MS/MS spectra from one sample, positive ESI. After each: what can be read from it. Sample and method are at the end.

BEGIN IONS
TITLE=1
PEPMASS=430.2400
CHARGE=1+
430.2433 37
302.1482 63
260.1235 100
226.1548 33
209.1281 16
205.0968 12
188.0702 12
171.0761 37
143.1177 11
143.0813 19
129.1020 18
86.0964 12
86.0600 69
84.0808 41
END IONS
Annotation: By mass alone: 86.0964 C5H12N+, 86.0600 C4H8NO+, 84.0808 C5H10N+. Formula: undetermined. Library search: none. RT = 1.4 min

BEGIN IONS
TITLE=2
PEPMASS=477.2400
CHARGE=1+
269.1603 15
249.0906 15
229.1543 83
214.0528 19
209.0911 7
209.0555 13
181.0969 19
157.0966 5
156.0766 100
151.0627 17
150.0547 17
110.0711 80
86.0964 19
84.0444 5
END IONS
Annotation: Likely formula C20H36N4O7S ([M+H]+, ion C20H37N4O7S+). A better scan would help confirm this. RT = 1.5 min

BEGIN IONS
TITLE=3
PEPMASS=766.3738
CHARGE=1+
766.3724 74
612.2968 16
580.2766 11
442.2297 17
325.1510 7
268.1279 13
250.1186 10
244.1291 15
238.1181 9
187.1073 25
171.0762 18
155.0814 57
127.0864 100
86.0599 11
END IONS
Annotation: Likely formula C33H51N9O12 ([M+H]+, ion C33H52N9O12+). Likely class: Polypeptides. RT = 1.3 min

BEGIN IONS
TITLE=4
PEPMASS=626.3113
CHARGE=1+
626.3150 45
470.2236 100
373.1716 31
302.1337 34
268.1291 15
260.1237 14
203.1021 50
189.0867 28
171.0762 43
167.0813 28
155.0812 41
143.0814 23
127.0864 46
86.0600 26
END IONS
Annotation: Likely formula C27H43N7O10 ([M+H]+, ion C27H44N7O10+). RT = 1.1 min.
Ranked candidates for C27H43N7O10 [M+H]+: CC(C)C(N)C(=O)NCC(=O)N1CCCC1C(=O)N1CC(O)CC1C(=O)NCC(=O)N1CCCC1C(=O)NC(CO)C(=O)O (in silico), p=0.18; none of these, p=0.82

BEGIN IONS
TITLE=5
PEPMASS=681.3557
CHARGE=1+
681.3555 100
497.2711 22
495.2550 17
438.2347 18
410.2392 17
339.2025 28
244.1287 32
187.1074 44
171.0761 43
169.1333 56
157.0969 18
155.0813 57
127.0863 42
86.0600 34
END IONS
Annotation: Best ion formula, uncertain: C30H49N8O10+. RT = 1.6 min

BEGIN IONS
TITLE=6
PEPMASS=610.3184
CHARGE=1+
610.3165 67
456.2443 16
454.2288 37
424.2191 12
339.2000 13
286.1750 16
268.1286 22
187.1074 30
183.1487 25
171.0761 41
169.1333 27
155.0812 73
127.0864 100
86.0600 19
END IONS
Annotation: Best ion formula, uncertain: C27H44N7O9+. RT = 1.4 min

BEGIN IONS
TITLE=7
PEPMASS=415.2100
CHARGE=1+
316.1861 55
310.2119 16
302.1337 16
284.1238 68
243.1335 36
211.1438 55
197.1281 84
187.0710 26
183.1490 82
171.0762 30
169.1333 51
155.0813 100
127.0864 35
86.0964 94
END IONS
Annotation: By mass alone: 86.0964 C5H12N+. Formula candidates: C19H31N2O8+ (100% of fragment height). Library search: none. RT = 1.3 min

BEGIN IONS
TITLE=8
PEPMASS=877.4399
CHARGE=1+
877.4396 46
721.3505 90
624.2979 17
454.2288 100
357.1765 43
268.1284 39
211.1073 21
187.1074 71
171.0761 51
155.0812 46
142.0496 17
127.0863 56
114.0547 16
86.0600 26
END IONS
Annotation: Best ion formula, uncertain: C39H61N10O13+. RT = 1.7 min

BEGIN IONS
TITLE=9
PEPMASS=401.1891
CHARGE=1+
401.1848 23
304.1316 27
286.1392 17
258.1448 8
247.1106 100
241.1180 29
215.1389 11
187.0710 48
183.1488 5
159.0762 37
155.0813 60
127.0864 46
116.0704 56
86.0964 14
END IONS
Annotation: By mass alone: 116.0704 C5H10NO2+, 86.0964 C5H12N+. Formula: undetermined. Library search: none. RT = 1.0 min

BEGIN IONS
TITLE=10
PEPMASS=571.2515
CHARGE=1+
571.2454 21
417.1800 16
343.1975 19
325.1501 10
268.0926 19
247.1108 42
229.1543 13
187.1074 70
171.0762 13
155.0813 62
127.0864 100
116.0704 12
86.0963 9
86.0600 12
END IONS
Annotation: By mass alone: 116.0704 C5H10NO2+, 86.0963 C5H12N+, 86.0600 C4H8NO+. Formula candidates: C26H39N2O12+ (100% of fragment height). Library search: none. RT = 1.1 min

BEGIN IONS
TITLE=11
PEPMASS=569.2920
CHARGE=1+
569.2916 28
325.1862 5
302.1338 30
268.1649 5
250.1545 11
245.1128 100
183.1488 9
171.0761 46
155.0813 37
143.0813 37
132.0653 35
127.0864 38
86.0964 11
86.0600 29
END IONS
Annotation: Best ion formula, uncertain: C25H41N6O9+. RT = 1.0 min.
Ranked candidates for C25H40N6O9 [M+H]+: CC(C)CC(NC(=O)C1CCCN1C(=O)CN)C(=O)NCC(=O)N1CC(O)CC1C(=O)N1CC(O)CC1C(=O)O (in silico), p=0.14; none of these, p=0.86

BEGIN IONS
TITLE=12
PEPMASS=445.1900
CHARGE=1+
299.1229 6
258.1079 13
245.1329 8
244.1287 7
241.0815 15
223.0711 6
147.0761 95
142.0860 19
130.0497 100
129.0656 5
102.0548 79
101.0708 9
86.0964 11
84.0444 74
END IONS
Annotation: Reads as magnesium adduct ion (MgC16H36NO9Cl+). RT = 1.5 min

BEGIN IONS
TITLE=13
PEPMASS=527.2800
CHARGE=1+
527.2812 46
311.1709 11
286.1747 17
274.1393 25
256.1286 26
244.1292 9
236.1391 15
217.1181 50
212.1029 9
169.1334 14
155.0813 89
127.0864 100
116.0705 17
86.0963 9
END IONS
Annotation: Likely formula C23H38N6O8 ([M+H]+, ion C23H39N6O8+). Likely class: Polypeptides. RT = 1.1 min.
Ranked candidates for C23H38N6O8 [M+H]+: CC(C)C(NC(=O)C1CCCN1C(=O)CN)C(=O)NCC(=O)N1CCCC1C(=O)NC(C(=O)O)C(C)O (in silico), p=0.11; none of these, p=0.89

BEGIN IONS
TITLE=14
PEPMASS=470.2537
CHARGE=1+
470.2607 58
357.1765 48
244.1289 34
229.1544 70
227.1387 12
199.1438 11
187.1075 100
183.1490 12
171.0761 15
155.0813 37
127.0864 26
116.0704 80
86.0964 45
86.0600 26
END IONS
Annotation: By mass alone: 116.0704 C5H10NO2+, 86.0964 C5H12N+, 86.0600 C4H8NO+. Formula: undetermined. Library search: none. RT = 1.2 min

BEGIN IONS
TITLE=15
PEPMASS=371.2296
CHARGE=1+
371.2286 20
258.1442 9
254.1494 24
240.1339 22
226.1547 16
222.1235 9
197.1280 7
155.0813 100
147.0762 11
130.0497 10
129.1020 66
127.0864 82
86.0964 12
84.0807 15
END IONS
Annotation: Best ion formula, uncertain: C17H31N4O5+. This spectrum alone may not be enough to confirm it. RT = 1.5 min

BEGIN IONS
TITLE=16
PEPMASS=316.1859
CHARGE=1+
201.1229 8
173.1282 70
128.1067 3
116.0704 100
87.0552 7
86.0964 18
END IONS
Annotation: Likely formula C14H25N3O5 ([M+H]+, ion C14H26N3O5+). RT = 1.7 min.
Ranked candidates for C14H25N3O5 [M+H]+: Ser-Ile-Pro, CCC(C)C(NC(=O)C(N)CO)C(=O)N1CCCC1C(=O)O, p=0.22; Ser-Leu-Pro, CC(C)CC(NC(=O)C(N)CO)C(=O)N1CCCC1C(=O)O, p=0.17; none of these, p=0.61

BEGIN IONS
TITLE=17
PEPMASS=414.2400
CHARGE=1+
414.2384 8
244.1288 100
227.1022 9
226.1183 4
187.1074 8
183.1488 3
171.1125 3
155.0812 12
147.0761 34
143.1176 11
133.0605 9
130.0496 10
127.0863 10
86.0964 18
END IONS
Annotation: By mass alone: 130.0496 C5H8NO3+, 86.0964 C5H12N+. Formula candidates: C23H32N3O4+ (100% of fragment height). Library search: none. RT = 1.1 min

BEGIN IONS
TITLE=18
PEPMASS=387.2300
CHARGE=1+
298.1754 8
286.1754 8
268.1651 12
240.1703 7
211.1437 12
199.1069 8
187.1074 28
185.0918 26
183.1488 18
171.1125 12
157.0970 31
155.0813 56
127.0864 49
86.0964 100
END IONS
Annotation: By mass alone: 86.0964 C5H12N+. Formula: undetermined. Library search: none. RT = 1.0 min

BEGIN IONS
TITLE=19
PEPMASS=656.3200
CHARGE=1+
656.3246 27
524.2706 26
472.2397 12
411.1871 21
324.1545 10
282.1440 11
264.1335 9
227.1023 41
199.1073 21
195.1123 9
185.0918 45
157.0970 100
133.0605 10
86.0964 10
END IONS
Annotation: Tentatively CCC(C)C(NC(=O)C(CCC(=O)O)NC(=O)C1CCCN1C(=O)C1CCCN1C(=O)C(N)CO)C(=O)NC(CC(N)=O)C(=O)O or a related isomer (C28H45N7O11, [M+H]+). RT = 1.6 min.
Ranked candidates for C28H45N7O11 [M+H]+: CCC(C)C(NC(=O)C(CCC(=O)O)NC(=O)C1CCCN1C(=O)C1CCCN1C(=O)C(N)CO)C(=O)NC(CC(N)=O)C(=O)O, p=0.28; none of these, p=0.72

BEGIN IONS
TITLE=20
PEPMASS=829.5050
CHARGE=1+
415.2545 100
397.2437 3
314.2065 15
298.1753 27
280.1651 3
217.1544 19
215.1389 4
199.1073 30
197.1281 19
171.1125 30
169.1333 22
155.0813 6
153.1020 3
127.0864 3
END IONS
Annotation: Best ion formula, uncertain: C38H69N8O12+. Another ion of the same compound would help confirm this. RT = 1.7 min

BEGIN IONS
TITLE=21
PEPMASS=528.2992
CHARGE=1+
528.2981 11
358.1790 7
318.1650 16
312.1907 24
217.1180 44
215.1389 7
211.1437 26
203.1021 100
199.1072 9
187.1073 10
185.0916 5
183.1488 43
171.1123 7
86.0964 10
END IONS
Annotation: Likely formula C24H41N5O8 ([M+H]+, ion C24H42N5O8+). A better scan would help confirm this. RT = 1.5 min.
Ranked candidates for C24H41N5O8 [M+H]+: CC(C)CC(NC(=O)C1CCCN1)C(=O)NC(C(=O)N1CCCC1C(=O)NC(C(=O)O)C(C)O)C(C)O (in silico), p=0.10; CCC(C)C(NC(=O)C1CCCN1)C(=O)NC(C(=O)N1CCCC1C(=O)NC(C(=O)O)C(C)O)C(C)O (in silico), p=0.04; none of these, p=0.86

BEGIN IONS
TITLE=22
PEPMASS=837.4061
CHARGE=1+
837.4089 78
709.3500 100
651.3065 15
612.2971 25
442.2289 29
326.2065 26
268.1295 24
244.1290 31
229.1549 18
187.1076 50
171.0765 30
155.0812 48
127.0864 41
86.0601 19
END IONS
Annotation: Likely formula C36H56N10O13 ([M+H]+, ion C36H57N10O13+). RT = 1.5 min

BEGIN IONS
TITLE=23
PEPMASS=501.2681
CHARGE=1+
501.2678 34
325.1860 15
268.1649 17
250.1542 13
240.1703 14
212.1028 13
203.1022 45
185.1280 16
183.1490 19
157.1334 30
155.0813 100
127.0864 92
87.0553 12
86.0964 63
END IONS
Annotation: Best ion formula, uncertain: C21H37N6O8+. Another ion of the same compound would help confirm this. RT = 1.2 min

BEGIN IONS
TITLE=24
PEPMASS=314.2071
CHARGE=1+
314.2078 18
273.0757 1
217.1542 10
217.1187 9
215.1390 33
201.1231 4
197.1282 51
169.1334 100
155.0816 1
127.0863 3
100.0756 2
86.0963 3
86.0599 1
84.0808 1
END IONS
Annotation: Likely Pro-Val-Val, CC(C)C(NC(=O)C(NC(=O)C1CCCN1)C(C)C)C(=O)O or a close isomer (C15H27N3O4, [M+H]+). Likely class: Polypeptides. RT = 1.2 min.
Ranked candidates for C15H27N3O4 [M+H]+: Pro-Val-Val, CC(C)C(NC(=O)C(NC(=O)C1CCCN1)C(C)C)C(=O)O, p=0.77; none of these, p=0.23

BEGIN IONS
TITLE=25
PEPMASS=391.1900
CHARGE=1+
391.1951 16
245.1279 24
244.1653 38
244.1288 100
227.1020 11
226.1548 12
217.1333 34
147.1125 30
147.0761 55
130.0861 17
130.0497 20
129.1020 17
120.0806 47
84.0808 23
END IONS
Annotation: By mass alone: 130.0497 C5H8NO3+, 120.0806 C8H10N+, 84.0808 C5H10N+. Formula candidates: C17H31N2O6S+ (91% of fragment height). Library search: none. RT = 1.3 min

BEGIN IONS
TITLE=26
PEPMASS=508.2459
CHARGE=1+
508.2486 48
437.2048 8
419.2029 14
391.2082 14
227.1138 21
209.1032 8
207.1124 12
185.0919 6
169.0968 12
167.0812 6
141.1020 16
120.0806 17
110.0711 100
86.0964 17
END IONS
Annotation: Likely formula C22H33N7O7 ([M+H]+, ion C22H34N7O7+). RT = 1.5 min

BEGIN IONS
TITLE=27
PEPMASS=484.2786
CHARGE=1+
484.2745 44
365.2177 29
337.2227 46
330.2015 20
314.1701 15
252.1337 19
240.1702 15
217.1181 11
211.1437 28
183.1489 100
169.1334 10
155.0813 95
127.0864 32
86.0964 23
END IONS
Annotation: By mass alone: 86.0964 C5H12N+. Formula candidates: C27H38N3O5+ (97% of fragment height). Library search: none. RT = 1.6 min

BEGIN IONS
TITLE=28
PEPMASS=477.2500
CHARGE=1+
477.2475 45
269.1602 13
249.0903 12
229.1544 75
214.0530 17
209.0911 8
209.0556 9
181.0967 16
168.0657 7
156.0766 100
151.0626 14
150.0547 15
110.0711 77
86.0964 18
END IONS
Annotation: Best ion formula, uncertain: C27H33N4O4+. RT = 1.4 min

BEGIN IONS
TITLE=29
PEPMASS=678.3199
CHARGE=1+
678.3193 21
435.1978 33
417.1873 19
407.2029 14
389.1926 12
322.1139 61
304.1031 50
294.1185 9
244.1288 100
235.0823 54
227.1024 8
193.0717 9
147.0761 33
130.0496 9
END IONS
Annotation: Best ion formula, uncertain: C29H44N9O10+. Likely class: Polypeptides. RT = 1.5 min

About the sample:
Species: Pseudomonas
Mass spectrometer: Q Exactive
Dataset: Fractions Pseudomonas
Tags: Bioactivity guided fractionation
